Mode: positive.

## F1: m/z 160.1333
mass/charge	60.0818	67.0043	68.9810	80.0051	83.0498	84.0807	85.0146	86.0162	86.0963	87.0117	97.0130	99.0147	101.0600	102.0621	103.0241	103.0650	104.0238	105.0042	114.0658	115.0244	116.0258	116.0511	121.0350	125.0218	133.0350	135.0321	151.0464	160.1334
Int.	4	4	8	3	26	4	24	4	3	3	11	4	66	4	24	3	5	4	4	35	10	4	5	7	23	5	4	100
Ion formula C8H18NO2+; adduct and structure open. Eluted at 14 s.

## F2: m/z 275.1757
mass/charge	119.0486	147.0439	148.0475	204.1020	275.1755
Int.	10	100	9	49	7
Likely O=C(C=Cc1ccc(O)cc1)NCCCN1CCCC1 (C16H22N2O2, [M+H]+). Class: Cinnamic acids and derivatives. Eluted at 137 s.
Peaks: 275.1755 precursor | 204.1020 C12H14NO2+ (C4H9N lost) | 147.0439 C9H7O2+ coumaroyl acylium | 119.0486 C8H7O+
Structure candidates for C16H22N2O2 [M+H]+, most likely first: O=C(C=Cc1ccc(O)cc1)NCCCN1CCCC1: 74% | not listed: 26%

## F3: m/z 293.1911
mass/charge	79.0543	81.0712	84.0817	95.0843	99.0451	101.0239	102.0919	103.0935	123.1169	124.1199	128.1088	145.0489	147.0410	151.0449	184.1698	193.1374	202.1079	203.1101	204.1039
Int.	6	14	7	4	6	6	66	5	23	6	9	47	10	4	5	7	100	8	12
Small ions: 123.1169 C9H15+, 102.0919 C5H12NO+, 79.0543 C6H7+. Eluted at 142 s.

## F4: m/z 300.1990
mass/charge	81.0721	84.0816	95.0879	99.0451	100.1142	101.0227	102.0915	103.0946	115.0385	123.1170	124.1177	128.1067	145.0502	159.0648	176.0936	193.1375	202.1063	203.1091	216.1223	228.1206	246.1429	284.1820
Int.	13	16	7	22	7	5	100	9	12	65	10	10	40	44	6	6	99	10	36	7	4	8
Probably not a sample metabolite as such: magnesium adduct ion, MgC12H31NO4Na+. Eluted at 149 s.

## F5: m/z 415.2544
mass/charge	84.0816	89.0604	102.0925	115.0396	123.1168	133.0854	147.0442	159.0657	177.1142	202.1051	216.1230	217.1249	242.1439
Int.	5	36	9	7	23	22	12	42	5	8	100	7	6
Ion formula C18H39O10+; adduct and structure open. Class: Organooxygen compounds. Eluted at 149 s.
Peaks: 159.0657 C7H11O4+ | 147.0442 C9H7O2+ | 133.0854 C6H13O3+ | 123.1168 C9H15+ | 115.0396 C5H7O3+ | 89.0604 C4H9O2+

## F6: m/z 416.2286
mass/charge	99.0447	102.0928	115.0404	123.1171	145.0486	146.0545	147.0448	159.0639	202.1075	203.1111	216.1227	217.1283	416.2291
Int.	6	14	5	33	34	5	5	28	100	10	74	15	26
Likely formula C20H33NO8 ([M+H]+, ion C20H34NO8+). This scan alone may not settle the call. Eluted at 150 s.
Peaks: 416.2291 precursor | 216.1227 C10H18NO4+ | 202.1075 C9H16NO4+ | 147.0448 C9H7O2+ | 123.1171 C9H15+ | 99.0447 C5H7O2+
Structure candidates for C20H33NO8 [M+H]+, most likely first: COC(=O)CCC(=O)OCCN1C(C)(C)CC(OC(=O)CCC(=O)O)CC1(C)C (in silico): 16% | not listed: 84%

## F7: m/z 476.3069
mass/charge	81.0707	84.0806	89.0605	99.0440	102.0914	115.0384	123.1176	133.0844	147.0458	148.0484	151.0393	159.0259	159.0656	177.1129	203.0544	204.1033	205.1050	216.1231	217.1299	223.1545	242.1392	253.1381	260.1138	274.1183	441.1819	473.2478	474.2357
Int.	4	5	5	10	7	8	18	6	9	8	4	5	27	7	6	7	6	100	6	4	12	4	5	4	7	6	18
Tentative composition C20H46NO11+. Another ion of the same compound would help confirm this. Eluted at 152 s.
Peaks: 260.1138 C11H18NO6+ | 242.1392 C12H20NO4+ | 223.1545 C10H23O5+ | 216.1231 C10H18NO4+ | 203.0544 C8H11O6+ | 177.1129 C8H17O4+ | 159.0656 C7H11O4+ | 151.0393 C8H7O3+ | 123.1176 C9H15+ | 115.0384 C5H7O3+ | 99.0440 C5H7O2+ | 89.0605 C4H9O2+ | 81.0707 C6H9+

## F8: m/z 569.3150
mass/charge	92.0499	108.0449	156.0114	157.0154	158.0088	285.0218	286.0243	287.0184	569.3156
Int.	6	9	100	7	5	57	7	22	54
Tentative composition C24H50NaO13+. Another ion of the same compound would help confirm this. Eluted at 157 s.

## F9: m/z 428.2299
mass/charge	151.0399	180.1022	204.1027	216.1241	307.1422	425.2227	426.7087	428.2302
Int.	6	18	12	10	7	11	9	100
Tentative composition C22H30N5O4+. Eluted at 163 s.
Peaks: 428.2302 precursor | 307.1422 C17H17N5O+• | 204.1027 C12H14NO2+ | 180.1022 C10H14NO2+ | 151.0399 C8H7O3+
Structure candidates for C22H29N5O4 [M+H]+, most likely first: CCN(CCCN(CC)c1nc(N)c2cc(OC)c(OC)cc2n1)C(=O)c1ccco1: 16% | not listed: 84%

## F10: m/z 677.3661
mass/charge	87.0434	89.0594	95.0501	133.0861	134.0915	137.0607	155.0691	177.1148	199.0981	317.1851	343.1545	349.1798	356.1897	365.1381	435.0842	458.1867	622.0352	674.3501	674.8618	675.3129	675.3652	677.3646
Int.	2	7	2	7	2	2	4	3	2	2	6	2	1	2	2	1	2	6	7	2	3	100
Small ions: 133.0861 C6H13O3+, 89.0594 C4H9O2+. Eluted at 167 s.

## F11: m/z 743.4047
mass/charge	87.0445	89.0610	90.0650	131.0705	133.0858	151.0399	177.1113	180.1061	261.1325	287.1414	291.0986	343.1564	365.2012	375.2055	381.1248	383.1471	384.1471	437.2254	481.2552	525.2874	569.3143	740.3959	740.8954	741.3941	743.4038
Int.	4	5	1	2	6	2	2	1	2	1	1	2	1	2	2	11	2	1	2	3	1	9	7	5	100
Small ions: 133.0858 C6H13O3+, 131.0705 C6H11O3+, 87.0445 C4H7O2+. Eluted at 168 s.

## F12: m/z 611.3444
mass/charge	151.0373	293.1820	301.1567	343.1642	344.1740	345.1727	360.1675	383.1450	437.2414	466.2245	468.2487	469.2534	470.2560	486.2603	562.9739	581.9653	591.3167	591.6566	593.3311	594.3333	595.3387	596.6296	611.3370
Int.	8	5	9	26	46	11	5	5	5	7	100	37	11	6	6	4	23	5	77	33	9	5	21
Likely formula C33H46N4O7 ([M+H]+, ion C33H47N4O7+). Eluted at 170 s.

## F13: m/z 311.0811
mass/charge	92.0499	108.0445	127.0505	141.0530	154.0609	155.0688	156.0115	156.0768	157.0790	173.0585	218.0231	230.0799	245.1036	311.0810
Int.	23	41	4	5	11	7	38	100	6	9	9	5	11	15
Likely Sulfadimethoxine, COc1cc(NS(=O)(=O)c2ccc(N)cc2)nc(OC)n1 (C12H14N4O4S, [M+H]+). Class: Benzene and substituted derivatives. Eluted at 174 s.
Peaks: 311.0810 precursor | 245.1036 C12H13N4O2+ (H2O2S lost) | 218.0231 C6H8N3O4S+ (C6H7N lost) | 156.0768 C6H10N3O2+ | 156.0115 C6H6NO2S+ | 154.0609 C6H8N3O2+ | 127.0505 C5H7N2O2+ | 108.0445 C6H6NO+ | 92.0499 C6H6N+
Structure candidates for C12H14N4O4S [M+H]+, most likely first: Sulfadimethoxine, COc1cc(NS(=O)(=O)c2ccc(N)cc2)nc(OC)n1: 79% | sulphamoprine, COc1cc(OC)nc(NS(=O)(=O)c2ccc(N)cc2)n1: 9% | Sulfadoxine, COc1ncnc(NS(=O)(=O)c2ccc(N)cc2)c1OC: 5% | not listed: 7%

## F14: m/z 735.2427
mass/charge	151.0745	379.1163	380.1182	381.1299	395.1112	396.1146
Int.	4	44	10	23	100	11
Tentative composition C40H40NaO12+. This scan alone may not settle the call. Eluted at 183 s.
Peaks: 395.1112 C20H20NaO7+ | 381.1299 C20H22NaO6+ | 379.1163 C20H20NaO6+ | 151.0745 C9H11O2+
Structure candidates for C20H20O6 [2M+Na]+, most likely first: Conidendrin, COc1cc(C2c3cc(O)c(OC)cc3CC3C(=O)OCC32)ccc1O: 16% | not listed: 84%

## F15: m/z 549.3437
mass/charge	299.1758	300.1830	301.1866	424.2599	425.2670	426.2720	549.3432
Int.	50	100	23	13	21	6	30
Likely formula C32H44N4O4 ([M+H]+, ion C32H45N4O4+). Class: Tetrapyrroles and derivatives. This scan alone may not settle the call. Eluted at 186 s.
Peaks: 549.3432 precursor | 425.2670 C25H35N3O3+• | 424.2599 C25H34N3O3+ | 300.1830 C18H24N2O2+• | 299.1758 C18H23N2O2+

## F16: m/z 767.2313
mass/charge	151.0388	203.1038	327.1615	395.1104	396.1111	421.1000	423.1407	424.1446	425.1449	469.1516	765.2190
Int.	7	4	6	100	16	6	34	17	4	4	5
Tentative composition C40H40NaO14+. Eluted at 187 s.
Peaks: 423.1407 C22H24NaO7+ | 395.1104 C20H20NaO7+ | 203.1038 C11H16NaO2+ | 151.0388 C8H7O3+

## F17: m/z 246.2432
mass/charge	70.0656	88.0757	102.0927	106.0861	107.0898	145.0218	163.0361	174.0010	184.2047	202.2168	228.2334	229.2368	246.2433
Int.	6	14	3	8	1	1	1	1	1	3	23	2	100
Ion formula C14H32NO2+; adduct and structure open. Eluted at 187 s.
Peaks: 246.2433 precursor | 202.2168 C12H28NO+ (C2H4O lost)

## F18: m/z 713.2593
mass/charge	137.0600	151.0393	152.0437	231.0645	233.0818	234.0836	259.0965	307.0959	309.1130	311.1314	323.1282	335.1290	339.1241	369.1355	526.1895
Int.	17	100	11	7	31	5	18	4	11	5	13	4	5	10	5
Tentative composition C40H41O12+. Eluted at 189 s.
Peaks: 339.1241 C20H19O5+ | 335.1290 C21H19O4+ | 323.1282 C20H19O4+ | 309.1130 C19H17O4+ | 307.0959 C19H15O4+ | 259.0965 C15H15O4+ | 233.0818 C13H13O4+ | 231.0645 C13H11O4+ | 151.0393 C8H7O3+ | 137.0600 C8H9O2+

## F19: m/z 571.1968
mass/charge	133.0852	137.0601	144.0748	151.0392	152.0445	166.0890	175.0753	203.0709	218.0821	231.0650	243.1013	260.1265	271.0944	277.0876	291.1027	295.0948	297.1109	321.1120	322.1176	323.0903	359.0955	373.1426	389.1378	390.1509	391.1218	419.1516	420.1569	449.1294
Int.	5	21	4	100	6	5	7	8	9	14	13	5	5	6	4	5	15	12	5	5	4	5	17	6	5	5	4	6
Tentative composition C33H31O9+. Eluted at 193 s.
Peaks: 389.1378 C24H21O5+ | 373.1426 C24H21O4+ | 321.1120 C20H17O4+ | 291.1027 C19H15O3+ | 243.1013 C15H15O3+ | 231.0650 C13H11O4+ | 203.0709 C12H11O3+ | 175.0753 C11H11O2+ | 151.0392 C8H7O3+ | 137.0601 C8H9O2+
